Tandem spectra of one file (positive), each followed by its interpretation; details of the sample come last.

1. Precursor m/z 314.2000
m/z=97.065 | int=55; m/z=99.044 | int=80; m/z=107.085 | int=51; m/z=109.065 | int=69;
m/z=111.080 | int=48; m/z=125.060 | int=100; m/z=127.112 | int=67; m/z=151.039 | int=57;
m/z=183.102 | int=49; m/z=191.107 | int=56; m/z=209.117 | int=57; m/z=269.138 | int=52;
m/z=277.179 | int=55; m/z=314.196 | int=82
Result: Small ions: 109.065 C7H9O+, 107.085 C8H11+, 99.044 C5H7O2+. No formula scored well. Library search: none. Retention time: 2.7 min.

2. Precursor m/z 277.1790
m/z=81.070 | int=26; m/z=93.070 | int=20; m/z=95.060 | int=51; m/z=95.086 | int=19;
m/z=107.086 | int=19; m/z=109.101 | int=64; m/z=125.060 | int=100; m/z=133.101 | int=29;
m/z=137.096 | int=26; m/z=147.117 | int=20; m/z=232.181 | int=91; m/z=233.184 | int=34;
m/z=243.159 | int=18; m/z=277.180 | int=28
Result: The ion is C17H25O3+. This scan alone may not settle the call. Confidence 0.96. Retention time: 3.0 min.
Annotated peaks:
- 277.180 = C17H25O3+ precursor
- 147.117 = C11H15+
- 137.096 = C9H13O+
- 125.060 = C7H9O2+
- 109.101 = C8H13+
- 107.086 = C8H11+
- 95.086 = C7H11+
- 93.070 = C7H9+
- 81.070 = C6H9+

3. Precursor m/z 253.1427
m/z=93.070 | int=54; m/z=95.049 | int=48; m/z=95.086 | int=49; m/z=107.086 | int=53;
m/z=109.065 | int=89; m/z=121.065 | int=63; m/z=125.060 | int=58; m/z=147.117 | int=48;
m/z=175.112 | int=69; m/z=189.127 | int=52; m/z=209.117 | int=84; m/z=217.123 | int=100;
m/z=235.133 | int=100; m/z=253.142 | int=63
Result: The ion is C14H21O4+. This scan alone may not settle the call. Confidence 0.95. Retention time: 2.5 min.
Annotated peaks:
- 253.142 = C14H21O4+ precursor
- 235.133 = C14H19O3+ loss of H2O
- 217.123 = C14H17O2+ loss of 2 H2O
- 209.117 = C12H17O3+ loss of C2H4O
- 189.127 = C13H17O+ loss of CH2O2 + H2O
- 175.112 = C12H15O+ loss of C2H6O3
- 147.117 = C11H15+
- 125.060 = C7H9O2+
- 121.065 = C8H9O+
- 109.065 = C7H9O+
- 107.086 = C8H11+
- 95.086 = C7H11+
- 95.049 = C6H7O+
- 93.070 = C7H9+

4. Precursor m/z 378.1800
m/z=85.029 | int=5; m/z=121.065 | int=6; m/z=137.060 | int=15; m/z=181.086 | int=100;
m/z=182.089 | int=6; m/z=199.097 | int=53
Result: Small ions: 85.029 C4H5O2+. No formula scored well. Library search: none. Retention time: 1.4 min.

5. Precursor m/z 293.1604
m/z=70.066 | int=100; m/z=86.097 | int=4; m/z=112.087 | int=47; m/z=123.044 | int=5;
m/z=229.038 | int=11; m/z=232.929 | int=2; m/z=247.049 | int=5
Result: Ion formula probably C14H21N4O3+. Another ion of the same compound would help confirm this. Confidence 0.72. Retention time: 1.4 min.
Annotated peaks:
- 123.044 = C7H7O2+
- 112.087 = C5H10N3+
- 86.097 = C5H12N+
- 70.066 = C4H8N+

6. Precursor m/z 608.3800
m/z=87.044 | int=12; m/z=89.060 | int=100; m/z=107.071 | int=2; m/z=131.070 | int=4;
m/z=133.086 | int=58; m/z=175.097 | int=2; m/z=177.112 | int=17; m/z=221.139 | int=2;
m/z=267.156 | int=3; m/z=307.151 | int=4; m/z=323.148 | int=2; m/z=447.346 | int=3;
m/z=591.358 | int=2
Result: Small ions: 89.060 C4H9O2+, 87.044 C4H7O2+. No formula scored well. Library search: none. Retention time: 2.5 min.

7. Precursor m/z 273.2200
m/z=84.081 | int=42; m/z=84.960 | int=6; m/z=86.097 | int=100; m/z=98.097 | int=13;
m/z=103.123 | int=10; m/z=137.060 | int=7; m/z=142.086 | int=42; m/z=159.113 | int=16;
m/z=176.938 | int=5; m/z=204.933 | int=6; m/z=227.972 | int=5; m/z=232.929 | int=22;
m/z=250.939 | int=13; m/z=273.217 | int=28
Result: No formula scored well. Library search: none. Retention time: 1.3 min.

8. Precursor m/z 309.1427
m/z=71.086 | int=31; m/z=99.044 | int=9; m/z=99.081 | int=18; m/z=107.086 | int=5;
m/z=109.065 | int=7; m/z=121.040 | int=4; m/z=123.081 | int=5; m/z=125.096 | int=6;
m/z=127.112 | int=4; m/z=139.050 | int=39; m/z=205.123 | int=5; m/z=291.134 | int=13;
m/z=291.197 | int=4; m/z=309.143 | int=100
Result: Neutral losses: H2O to 291.134. Ranked ion formulas (unconfirmed): C15H21N2O5+, score 0.76. The first would be C15H20N2O5 as [M+H]+. Assuming C15H21N2O5+: fragment formulas: 291.134 C15H19N2O4+, 205.123 C13H17O2+, 139.050 C6H7N2O2+, 127.112 C8H15O+, 121.040 C6H5N2O+, 109.065 C7H9O+, 107.086 C8H11+, 99.081 C6H11O+, 99.044 C5H7O2+, 71.086 C5H11+. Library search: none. Retention time: 2.6 min.

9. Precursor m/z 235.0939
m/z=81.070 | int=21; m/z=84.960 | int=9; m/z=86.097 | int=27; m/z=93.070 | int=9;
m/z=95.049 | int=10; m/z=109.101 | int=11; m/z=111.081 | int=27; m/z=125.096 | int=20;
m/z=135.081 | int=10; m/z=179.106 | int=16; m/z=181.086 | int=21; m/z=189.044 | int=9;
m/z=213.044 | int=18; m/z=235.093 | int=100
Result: Small ions: 135.081 C9H11O+, 111.081 C7H11O+, 109.101 C8H13+, 93.070 C7H9+, 86.097 C5H12N+, 81.070 C6H9+. No formula scored well. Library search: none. Retention time: 1.4 min.

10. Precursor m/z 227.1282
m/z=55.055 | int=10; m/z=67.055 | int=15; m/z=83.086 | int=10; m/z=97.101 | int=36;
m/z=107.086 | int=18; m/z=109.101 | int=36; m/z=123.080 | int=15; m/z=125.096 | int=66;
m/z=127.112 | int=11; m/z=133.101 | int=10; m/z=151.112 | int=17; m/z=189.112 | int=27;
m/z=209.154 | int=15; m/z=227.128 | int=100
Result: Ion C12H19O4+, likely [M+H]+ of C12H18O4; structure open. Confidence 0.75. Retention time: 2.6 min.
Annotated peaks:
- 227.128 = C12H19O4+ precursor
- 189.112 = C9H17O4+ loss of C3H2
- 151.112 = C10H15O+ loss of C2H4O3
- 127.112 = C8H15O+
- 109.101 = C8H13+
- 107.086 = C8H11+
- 97.101 = C7H13+
- 83.086 = C6H11+
- 67.055 = C5H7+
- 55.055 = C4H7+

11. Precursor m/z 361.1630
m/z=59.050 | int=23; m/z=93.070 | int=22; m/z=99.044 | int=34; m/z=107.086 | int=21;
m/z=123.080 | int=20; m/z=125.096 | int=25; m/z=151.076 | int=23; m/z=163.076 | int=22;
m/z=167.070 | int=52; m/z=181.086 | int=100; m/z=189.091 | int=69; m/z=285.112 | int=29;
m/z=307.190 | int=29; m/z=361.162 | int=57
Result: The ion at 181.086 would be the monomer if this is a proton-bound dimer. Small ions: 107.086 C8H11+, 99.044 C5H7O2+, 93.070 C7H9+, 59.050 C3H7O+. Ranked ion formulas (unconfirmed): C20H25O6+, score 0.37. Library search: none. Retention time: 3.0 min.

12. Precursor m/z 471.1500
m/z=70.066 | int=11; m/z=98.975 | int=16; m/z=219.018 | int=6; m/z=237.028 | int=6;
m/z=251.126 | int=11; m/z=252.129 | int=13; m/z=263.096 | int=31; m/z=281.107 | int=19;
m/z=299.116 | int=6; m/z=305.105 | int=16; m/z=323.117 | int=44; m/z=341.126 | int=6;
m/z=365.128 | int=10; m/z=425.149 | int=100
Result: Small ions: 70.066 C4H8N+. No formula scored well. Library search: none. Retention time: 1.9 min.

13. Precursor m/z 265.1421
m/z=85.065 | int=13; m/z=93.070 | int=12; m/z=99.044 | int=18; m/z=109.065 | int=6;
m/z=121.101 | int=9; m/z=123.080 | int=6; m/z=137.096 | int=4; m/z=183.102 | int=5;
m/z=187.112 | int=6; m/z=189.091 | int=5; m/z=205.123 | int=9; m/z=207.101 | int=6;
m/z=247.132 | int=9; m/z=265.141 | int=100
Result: Neutral losses: H2O to 247.132. Ranked ion formulas (unconfirmed): C15H21O4+, score 0.90. Assuming C15H21O4+: fragments: 247.132 C15H19O3+, 207.101 C12H15O3+, 205.123 C13H17O2+, 189.091 C12H13O2+, 187.112 C13H15O+, 183.102 C10H15O3+, 137.096 C9H13O+, 109.065 C7H9O+, 99.044 C5H7O2+, 93.070 C7H9+, 85.065 C5H9O+. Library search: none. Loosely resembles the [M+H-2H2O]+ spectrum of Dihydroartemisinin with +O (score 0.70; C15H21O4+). Retention time: 2.4 min.

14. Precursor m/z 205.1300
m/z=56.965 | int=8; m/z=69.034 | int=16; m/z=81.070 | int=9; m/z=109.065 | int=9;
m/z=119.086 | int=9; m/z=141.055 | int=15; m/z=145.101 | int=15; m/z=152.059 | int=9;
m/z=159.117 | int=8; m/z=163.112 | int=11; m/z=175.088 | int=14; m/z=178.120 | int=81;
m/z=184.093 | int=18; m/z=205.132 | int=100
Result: Ion formula probably C10H18N2NaO+. Another ion of the same compound would help confirm this. Confidence 0.71. Retention time: 2.9 min.
Annotated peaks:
- 205.132 = C10H18N2NaO+ precursor
- 178.120 = C9H17NNaO+ loss of HCN
- 119.086 = C9H11+ loss of CH7N2NaO
- 109.065 = C7H9O+ loss of C3H9N2Na
- 81.070 = C6H9+
- 69.034 = C4H5O+

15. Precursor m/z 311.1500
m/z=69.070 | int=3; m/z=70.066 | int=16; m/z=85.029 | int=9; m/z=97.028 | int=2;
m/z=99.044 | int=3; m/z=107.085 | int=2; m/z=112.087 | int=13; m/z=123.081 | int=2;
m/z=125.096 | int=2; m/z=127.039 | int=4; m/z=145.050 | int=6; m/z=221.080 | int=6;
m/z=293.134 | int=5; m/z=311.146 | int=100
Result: Small ions: 112.087 C5H10N3+, 107.085 C8H11+, 99.044 C5H7O2+, 97.028 C5H5O2+, 85.029 C4H5O2+, 70.066 C4H8N+, 69.070 C5H9+. No formula scored well. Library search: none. Retention time: 1.6 min.

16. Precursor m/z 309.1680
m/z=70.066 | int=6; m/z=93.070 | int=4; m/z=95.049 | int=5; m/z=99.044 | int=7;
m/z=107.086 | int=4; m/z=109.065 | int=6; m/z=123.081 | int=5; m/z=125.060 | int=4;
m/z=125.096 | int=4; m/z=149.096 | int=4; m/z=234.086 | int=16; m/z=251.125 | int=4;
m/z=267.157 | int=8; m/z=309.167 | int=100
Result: Small ions: 107.086 C8H11+, 99.044 C5H7O2+, 95.049 C6H7O+, 93.070 C7H9+, 70.066 C4H8N+. No formula scored well. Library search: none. Retention time: 2.2 min.

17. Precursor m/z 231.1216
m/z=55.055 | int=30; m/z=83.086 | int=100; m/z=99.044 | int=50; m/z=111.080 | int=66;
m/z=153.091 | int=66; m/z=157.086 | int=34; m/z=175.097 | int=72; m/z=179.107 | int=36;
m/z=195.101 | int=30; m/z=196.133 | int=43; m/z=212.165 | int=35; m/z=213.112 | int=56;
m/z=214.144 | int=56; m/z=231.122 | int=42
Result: Neutral losses: H2O to 213.112, 2 H2O to 195.101. Small ions: 157.086 C8H13O3+, 99.044 C5H7O2+, 83.086 C6H11+, 55.055 C4H7+. No formula scored well. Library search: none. Retention time: 2.2 min.

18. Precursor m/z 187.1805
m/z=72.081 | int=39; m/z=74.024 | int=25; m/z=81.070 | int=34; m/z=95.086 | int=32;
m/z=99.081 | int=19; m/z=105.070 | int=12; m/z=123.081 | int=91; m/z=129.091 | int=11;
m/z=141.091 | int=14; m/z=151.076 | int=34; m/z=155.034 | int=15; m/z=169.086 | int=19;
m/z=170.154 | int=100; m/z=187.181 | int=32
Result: Ion C10H23N2O+, likely [M+H]+ of C10H22N2O; structure open. Confidence 0.88. Retention time: 1.6 min.
Annotated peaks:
- 187.181 = C10H23N2O+ precursor
- 170.154 = C10H20NO+ loss of NH3
- 99.081 = C6H11O+ loss of C4H12N2
- 95.086 = C7H11+ loss of C3H12N2O
- 81.070 = C6H9+
- 72.081 = C4H10N+

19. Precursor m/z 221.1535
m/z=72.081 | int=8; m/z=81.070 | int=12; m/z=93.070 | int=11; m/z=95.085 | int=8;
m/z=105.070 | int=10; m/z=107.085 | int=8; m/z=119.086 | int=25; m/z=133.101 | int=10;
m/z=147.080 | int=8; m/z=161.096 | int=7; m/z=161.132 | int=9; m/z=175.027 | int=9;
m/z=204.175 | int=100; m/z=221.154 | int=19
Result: Ion C14H21O2+, likely [M+H]+ of C14H20O2; structure open. Some main peaks are unassigned, so the spectrum may be mixed. Retention time: 3.6 min.

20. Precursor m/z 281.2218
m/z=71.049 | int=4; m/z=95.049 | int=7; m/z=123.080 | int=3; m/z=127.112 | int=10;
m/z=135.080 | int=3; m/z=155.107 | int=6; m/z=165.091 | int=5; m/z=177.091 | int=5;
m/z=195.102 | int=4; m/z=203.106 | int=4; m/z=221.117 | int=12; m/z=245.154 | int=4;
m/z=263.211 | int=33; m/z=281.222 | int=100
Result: Ion C16H29N2O2+, likely [M+H]+ of C16H28N2O2; structure open. Confidence 0.77. Retention time: 3.3 min.
Annotated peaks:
- 281.222 = C16H29N2O2+ precursor
- 263.211 = C16H27N2O+ loss of H2O
- 165.091 = C10H13O2+
- 155.107 = C9H15O2+
- 135.080 = C9H11O+
- 127.112 = C8H15O+
- 95.049 = C6H7O+
- 71.049 = C4H7O+

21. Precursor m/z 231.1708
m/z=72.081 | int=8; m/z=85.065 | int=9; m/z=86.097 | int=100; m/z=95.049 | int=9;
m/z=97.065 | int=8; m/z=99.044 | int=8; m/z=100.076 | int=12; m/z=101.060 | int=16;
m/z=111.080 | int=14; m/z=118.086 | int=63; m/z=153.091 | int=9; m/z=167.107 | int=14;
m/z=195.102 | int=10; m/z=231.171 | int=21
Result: Ion C11H23N2O3+, likely [M+H]+ of C11H22N2O3; structure open. Class: Carboxylic acids and derivatives. Confidence 0.84. Retention time: 1.4 min.
Annotated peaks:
- 231.171 = C11H23N2O3+ precursor
- 167.107 = C10H15O2+ loss of CH8N2O
- 153.091 = C9H13O2+ loss of C2H10N2O
- 118.086 = C5H12NO2+
- 111.080 = C7H11O+
- 101.060 = C5H9O2+
- 100.076 = C5H10NO+
- 99.044 = C5H7O2+
- 97.065 = C6H9O+
- 95.049 = C6H7O+
- 86.097 = C5H12N+
- 85.065 = C5H9O+
- 72.081 = C4H10N+

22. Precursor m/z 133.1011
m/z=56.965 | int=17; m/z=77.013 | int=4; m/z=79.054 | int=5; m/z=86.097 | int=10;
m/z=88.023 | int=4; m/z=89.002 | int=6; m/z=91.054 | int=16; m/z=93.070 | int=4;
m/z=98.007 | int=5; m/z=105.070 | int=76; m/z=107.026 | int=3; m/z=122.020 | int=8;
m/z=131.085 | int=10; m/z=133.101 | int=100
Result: Neutral losses: C2H4 to 105.070, C3H6 to 91.054. Small ions: 131.085 C10H11+, 105.070 C8H9+, 93.070 C7H9+, 91.054 C7H7+, 79.054 C6H7+. No formula scored well. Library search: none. Retention time: 2.2 min.

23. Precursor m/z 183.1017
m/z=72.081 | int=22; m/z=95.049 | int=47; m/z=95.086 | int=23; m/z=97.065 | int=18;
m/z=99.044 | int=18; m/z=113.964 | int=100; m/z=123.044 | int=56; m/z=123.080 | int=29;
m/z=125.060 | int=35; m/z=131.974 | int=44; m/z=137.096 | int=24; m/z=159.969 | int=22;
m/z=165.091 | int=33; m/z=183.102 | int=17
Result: Ion C10H15O3+, likely [M+H]+ of C10H14O3; structure open. Confidence 0.80. Retention time: 3.3 min.
Annotated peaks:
- 183.102 = C10H15O3+ precursor
- 165.091 = C10H13O2+ loss of H2O
- 137.096 = C9H13O+ loss of CH2O2
- 125.060 = C7H9O2+ loss of C3H6O
- 123.044 = C7H7O2+ loss of C3H8O
- 99.044 = C5H7O2+ loss of C5H8O
- 97.065 = C6H9O+ loss of C4H6O2
- 95.086 = C7H11+ loss of C3H4O3
- 95.049 = C6H7O+ loss of C4H8O2

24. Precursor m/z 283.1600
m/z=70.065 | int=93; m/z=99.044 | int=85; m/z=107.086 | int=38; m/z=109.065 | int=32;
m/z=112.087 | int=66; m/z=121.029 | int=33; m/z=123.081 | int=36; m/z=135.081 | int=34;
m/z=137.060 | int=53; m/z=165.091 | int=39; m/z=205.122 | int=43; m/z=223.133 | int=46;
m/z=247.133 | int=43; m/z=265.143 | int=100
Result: Small ions: 112.087 C5H10N3+, 70.065 C4H8N+. No formula scored well. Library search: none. Retention time: 2.6 min.

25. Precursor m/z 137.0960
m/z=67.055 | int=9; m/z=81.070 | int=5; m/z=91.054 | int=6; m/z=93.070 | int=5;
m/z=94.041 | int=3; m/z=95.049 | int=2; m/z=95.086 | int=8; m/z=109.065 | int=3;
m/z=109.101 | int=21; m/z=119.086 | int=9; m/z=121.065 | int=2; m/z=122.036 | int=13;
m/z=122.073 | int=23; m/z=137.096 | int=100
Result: Ion C9H13O+, likely [M+H]+ of C9H12O; structure open. Confidence 0.89. Retention time: 2.6 min.
Annotated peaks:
- 137.096 = C9H13O+ precursor
- 122.073 = C8H10O+•
- 121.065 = C8H9O+ loss of CH4
- 119.086 = C9H11+ loss of H2O
- 109.101 = C8H13+ loss of CO
- 109.065 = C7H9O+ loss of C2H4
- 95.086 = C7H11+ loss of C2H2O
- 95.049 = C6H7O+ loss of C3H6
- 94.041 = C6H6O+•
- 93.070 = C7H9+ loss of C2H4O
- 91.054 = C7H7+ loss of C2H6O
- 81.070 = C6H9+ loss of C3H4O
- 67.055 = C5H7+ loss of C4H6O
Candidates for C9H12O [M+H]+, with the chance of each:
- 0.07 2,4,4-trimethylcyclohexa-2,5-dien-1-one, CC1=CC(C)(C)C=CC1=O
- 0.07 2,3,6-Trimethylphenol, Cc1ccc(C)c(O)c1C
- 0.07 2,3,5-trimethylphenol, Cc1cc(C)c(C)c(O)c1
- 0.06 2,3,4-trimethylcyclohexa-2,5-dien-1-one, CC1=C(C)C(C)C=CC1=O
- 0.06 3,4,5-trimethylphenol, Cc1cc(O)cc(C)c1C
- 0.67 none of these

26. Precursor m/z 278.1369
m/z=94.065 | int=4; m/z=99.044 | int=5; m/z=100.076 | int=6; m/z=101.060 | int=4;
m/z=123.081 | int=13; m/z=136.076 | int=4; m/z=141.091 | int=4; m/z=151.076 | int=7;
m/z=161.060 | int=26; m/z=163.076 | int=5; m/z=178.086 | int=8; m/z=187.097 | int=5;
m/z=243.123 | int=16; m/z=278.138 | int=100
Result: Ion formula probably C15H20NO4+. This scan alone may not settle the call. Confidence 0.69. Retention time: 2.0 min.
Annotated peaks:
- 278.138 = C15H20NO4+ precursor
- 187.097 = C9H15O4+ loss of C6H5N
- 178.086 = C10H12NO2+
- 163.076 = C10H11O2+
- 161.060 = C10H9O2+
- 151.076 = C9H11O2+
- 141.091 = C8H13O2+
- 136.076 = C8H10NO+
- 101.060 = C5H9O2+
- 100.076 = C5H10NO+
- 99.044 = C5H7O2+
- 94.065 = C6H8N+

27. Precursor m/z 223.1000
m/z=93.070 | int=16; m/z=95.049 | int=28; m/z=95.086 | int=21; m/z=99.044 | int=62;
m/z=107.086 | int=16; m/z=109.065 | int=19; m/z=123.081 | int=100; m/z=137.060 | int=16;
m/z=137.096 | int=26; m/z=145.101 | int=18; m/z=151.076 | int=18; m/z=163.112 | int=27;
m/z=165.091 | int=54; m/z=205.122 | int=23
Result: Small ions: 145.101 C11H13+, 107.086 C8H11+, 95.086 C7H11+, 93.070 C7H9+. No formula scored well. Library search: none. Retention time: 1.9 min.

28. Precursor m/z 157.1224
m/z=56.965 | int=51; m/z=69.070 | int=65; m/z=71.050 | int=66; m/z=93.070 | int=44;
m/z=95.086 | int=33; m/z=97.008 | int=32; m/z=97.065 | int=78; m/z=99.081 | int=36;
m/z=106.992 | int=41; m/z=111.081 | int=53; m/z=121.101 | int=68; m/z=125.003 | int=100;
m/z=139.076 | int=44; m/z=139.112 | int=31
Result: Ion C9H17O2+, likely [M+H]+ of C9H16O2; structure open. Confidence 0.94. Retention time: 1.7 min.
Annotated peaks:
- 139.112 = C9H15O+ loss of H2O
- 111.081 = C7H11O+ loss of C2H6O
- 99.081 = C6H11O+ loss of C3H6O
- 97.065 = C6H9O+ loss of C3H8O
- 95.086 = C7H11+ loss of C2H6O2
- 93.070 = C7H9+ loss of C2H8O2
- 71.050 = C4H7O+ loss of C5H10O
- 69.070 = C5H9+ loss of C4H8O2

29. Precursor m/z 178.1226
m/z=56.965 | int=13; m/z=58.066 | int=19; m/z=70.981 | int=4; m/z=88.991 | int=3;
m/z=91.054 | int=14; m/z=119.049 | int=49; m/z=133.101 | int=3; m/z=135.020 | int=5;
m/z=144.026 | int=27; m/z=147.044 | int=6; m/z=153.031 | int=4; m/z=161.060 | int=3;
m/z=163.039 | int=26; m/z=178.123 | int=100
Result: The ion is C11H16NO+. This scan alone may not settle the call. Confidence 0.98. Retention time: 3.4 min.
Annotated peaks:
- 178.123 = C11H16NO+ precursor
- 119.049 = C8H7O+ loss of C3H9N
- 91.054 = C7H7+ loss of C4H9NO
- 58.066 = C3H8N+
Candidates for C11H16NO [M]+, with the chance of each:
- 0.31 (3-formylphenyl)methyl-trimethylazanium, C[N+](C)(C)Cc1cccc(C=O)c1
- 0.25 (2-formylphenyl)methyl-trimethylazanium, C[N+](C)(C)Cc1ccccc1C=O
- 0.14 trimethyl(phenacyl)azanium, C[N+](C)(C)CC(=O)c1ccccc1
- 0.03 (4-formylphenyl)methyl-trimethylazanium, C[N+](C)(C)Cc1ccc(C=O)cc1
- 0.27 none of these

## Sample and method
Source: Homo sapiens
Instrument: Q Exactive
Study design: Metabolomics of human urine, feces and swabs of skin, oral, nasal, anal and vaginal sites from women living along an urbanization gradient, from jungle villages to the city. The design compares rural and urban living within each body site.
Material: anal region
Method: C18 positive ESI, Q Exactive
Clinical group: healthy
Extract: ethanol-water (9:1)
Study: Amerindians UrbanizationGradient
